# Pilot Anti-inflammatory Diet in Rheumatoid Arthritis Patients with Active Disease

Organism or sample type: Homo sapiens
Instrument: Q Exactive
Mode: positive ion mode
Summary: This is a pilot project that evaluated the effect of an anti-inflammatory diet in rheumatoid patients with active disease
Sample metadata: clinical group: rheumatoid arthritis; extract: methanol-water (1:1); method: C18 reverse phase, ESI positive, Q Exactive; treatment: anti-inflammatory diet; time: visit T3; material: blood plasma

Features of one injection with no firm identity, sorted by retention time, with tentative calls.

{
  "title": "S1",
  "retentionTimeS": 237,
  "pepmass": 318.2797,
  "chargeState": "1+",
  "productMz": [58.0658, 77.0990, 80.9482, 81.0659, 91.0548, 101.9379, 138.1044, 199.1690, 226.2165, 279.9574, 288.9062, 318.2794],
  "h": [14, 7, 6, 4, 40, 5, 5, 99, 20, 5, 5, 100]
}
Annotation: Ion formula C21H36NO+; adduct and structure open. This scan alone may not settle the call.

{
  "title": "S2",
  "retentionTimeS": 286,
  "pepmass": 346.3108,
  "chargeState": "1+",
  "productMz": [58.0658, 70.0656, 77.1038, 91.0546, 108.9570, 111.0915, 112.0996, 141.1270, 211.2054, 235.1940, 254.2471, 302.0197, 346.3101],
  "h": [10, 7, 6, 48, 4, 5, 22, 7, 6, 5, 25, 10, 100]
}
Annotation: [M]+ of C23H40NO; a weak lead is CC(=O)CCCCCCCCCCCC[N+](C)(C)Cc1ccccc1 or something close to it. Likely class: Benzene and substituted derivatives. Estimated probability 0.56.
Ranked candidates for C23H40NO [M]+: CC(=O)CCCCCCCCCCCC[N+](C)(C)Cc1ccccc1, p=56%; something else, p=44%
Peak formulas, by exact mass: m/z 58.0658 C3H8N+; m/z 70.0656 C4H8N+; m/z 91.0546 C7H7+; m/z 141.1270 C9H17O+; m/z 211.2054 C14H27O+; m/z 235.1940 C15H25NO+•; m/z 346.3101 C23H40NO+ precursor

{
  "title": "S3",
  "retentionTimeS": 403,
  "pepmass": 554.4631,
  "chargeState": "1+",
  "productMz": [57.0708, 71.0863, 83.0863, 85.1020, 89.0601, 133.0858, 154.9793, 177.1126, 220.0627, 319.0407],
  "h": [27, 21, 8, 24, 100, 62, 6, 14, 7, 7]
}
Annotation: [M+NH4]+ of C29H60O8; a weak lead is CCCCCCCCCCCCCCCOCCOCCOCCOCCOCCOCCOCCO or something close to it. Likely class: Organooxygen compounds. Estimated probability 0.63.
Ranked candidates for C29H60O8 [M+NH4]+: CCCCCCCCCCCCCCCOCCOCCOCCOCCOCCOCCOCCO, p=63%; something else, p=37%
Peak formulas, by exact mass: m/z 57.0708 C4H9+; m/z 71.0863 C5H11+; m/z 83.0863 C6H11+; m/z 85.1020 C6H13+

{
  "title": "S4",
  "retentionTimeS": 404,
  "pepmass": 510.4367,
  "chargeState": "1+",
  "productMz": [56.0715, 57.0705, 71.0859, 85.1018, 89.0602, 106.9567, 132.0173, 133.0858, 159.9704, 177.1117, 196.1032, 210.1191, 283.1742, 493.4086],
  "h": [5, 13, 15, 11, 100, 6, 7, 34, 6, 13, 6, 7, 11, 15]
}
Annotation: [M+NH4]+ of C27H56O7; a weak lead is CCCCCCCCCCCCCCCOCCOCCOCCOCCOCCOCCO or something close to it. Likely class: Organooxygen compounds. Estimated probability 0.56.
Ranked candidates for C27H56O7 [M+NH4]+: CCCCCCCCCCCCCCCOCCOCCOCCOCCOCCOCCO, p=56%; something else, p=44%
Peak formulas, by exact mass: m/z 57.0705 C4H9+; m/z 71.0859 C5H11+; m/z 85.1018 C6H13+

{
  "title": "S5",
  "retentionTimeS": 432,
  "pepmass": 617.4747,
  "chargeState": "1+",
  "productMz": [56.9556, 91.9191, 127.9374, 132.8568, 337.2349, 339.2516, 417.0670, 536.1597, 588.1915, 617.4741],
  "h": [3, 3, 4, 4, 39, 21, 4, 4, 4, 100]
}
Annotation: Ion formula probably C36H66NaO6+. Estimated probability 0.66.
Peak formulas, by exact mass: m/z 337.2349 C18H34NaO4+; m/z 339.2516 C18H36NaO4+; m/z 617.4741 C36H66NaO6+ precursor

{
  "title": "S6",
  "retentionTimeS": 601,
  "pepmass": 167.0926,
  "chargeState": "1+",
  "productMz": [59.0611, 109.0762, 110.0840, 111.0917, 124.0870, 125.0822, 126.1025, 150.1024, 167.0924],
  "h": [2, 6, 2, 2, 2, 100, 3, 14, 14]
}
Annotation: Likely formula C7H10N4O ([M+H]+, ion C7H11N4O+). Likely class: Organonitrogen compounds. Estimated probability 0.90.
Ranked candidates for C7H10N4O [M+H]+: CC(=O)Nc1nc(C)nc(C)n1 (in silico), p=9%; CC(=O)Nc1nnc(C)c(C)n1 (in silico), p=5%; N-(4-amino-2-methylpyrimidin-5-yl)acetamide, CC(=O)Nc1cnc(C)nc1N, p=4%; something else, p=82%
Peak formulas, by exact mass: m/z 109.0762 C6H9N2+ (CH2N2O lost); m/z 125.0822 C5H9N4+ (C2H2O lost); m/z 167.0924 C7H11N4O+ precursor
